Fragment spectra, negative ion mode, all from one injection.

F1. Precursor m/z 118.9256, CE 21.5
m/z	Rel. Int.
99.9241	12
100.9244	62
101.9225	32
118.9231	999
Likely inorganic or metal-containing ion. The spectrum may be mixed. Retention time: 182 s.

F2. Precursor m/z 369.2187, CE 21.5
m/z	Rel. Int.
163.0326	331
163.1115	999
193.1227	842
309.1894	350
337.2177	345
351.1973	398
Best ion formula, uncertain: C22H29N2O3-. A better scan would help confirm this. The spectrum may be mixed. Retention time: 182 s.

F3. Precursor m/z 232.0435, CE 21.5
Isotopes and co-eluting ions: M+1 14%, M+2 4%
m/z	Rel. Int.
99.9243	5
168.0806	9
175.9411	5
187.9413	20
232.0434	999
Likely inorganic or metal-containing ion. Retention time: 183 s.

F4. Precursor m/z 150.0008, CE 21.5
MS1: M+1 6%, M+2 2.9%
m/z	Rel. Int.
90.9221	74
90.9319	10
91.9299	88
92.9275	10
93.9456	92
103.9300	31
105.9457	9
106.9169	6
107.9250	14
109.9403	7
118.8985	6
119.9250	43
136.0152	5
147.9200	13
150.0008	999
Likely inorganic or metal-containing ion. Retention time: 183 s.

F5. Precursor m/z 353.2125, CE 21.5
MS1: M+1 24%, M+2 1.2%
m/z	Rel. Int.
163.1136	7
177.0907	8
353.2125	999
Ion formula C23H29O3-; adduct and structure open. A better scan would help confirm this. Retention time: 183 s.

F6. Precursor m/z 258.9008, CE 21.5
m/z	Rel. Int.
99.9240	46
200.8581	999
Likely inorganic or metal-containing ion. A better scan would help confirm this. Retention time: 184 s.

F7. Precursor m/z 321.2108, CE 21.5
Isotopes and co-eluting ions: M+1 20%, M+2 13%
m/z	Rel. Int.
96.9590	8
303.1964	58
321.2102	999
Best ion formula, uncertain: C16H33O4S-. A better scan would help confirm this. Retention time: 184 s.

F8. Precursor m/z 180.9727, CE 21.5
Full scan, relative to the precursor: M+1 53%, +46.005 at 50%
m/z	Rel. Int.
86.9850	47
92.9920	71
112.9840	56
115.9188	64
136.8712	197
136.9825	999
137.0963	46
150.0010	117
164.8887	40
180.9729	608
Likely inorganic or metal-containing ion. Retention time: 184 s.

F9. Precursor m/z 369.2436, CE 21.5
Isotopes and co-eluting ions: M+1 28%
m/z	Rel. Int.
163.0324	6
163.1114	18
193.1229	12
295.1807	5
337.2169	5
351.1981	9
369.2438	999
Likely formula C24H34O3 ([M-H]-, ion C24H33O3-). Retention time: 185 s.

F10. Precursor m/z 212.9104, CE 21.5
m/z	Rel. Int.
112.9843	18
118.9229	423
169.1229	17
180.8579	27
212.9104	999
Likely inorganic or metal-containing ion. Retention time: 185 s.

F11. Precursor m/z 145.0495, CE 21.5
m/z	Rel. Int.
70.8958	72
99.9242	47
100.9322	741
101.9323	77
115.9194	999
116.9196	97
Likely inorganic or metal-containing ion. The spectrum may be mixed. Retention time: 185 s.

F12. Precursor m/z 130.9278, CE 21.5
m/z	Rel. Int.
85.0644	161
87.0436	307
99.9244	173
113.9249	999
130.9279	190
Likely inorganic or metal-containing ion. The spectrum may be mixed. Retention time: 185 s.

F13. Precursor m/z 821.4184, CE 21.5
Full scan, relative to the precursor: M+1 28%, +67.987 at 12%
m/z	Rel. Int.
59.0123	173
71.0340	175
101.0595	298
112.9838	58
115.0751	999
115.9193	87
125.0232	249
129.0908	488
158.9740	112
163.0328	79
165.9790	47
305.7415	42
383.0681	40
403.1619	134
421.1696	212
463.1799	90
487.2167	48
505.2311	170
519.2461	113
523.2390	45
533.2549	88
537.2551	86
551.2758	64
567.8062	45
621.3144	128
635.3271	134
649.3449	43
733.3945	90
Best ion formula, uncertain: C39H65O18-. Retention time: 186 s.

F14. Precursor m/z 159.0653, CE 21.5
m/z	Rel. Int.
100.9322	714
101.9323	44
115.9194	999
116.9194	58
Likely inorganic or metal-containing ion. The spectrum may be mixed. Retention time: 186 s.

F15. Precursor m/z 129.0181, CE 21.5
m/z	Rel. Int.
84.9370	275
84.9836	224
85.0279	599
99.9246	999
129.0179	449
Likely inorganic or metal-containing ion. The spectrum may be mixed. Retention time: 186 s.

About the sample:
Organism: Solanum lycopersicum
Mass spectrometer: Thermo Q Exactive Plus Orbitrap
Preparation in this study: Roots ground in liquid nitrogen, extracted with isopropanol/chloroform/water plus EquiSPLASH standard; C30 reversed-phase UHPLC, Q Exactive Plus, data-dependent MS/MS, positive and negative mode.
Run details: treatment: control (no waterlogging); extract: isopropanol/chloroform/methanol lipid extraction; strain: Moneymaker; method: C30 reversed phase, negative mode; material: roots
Data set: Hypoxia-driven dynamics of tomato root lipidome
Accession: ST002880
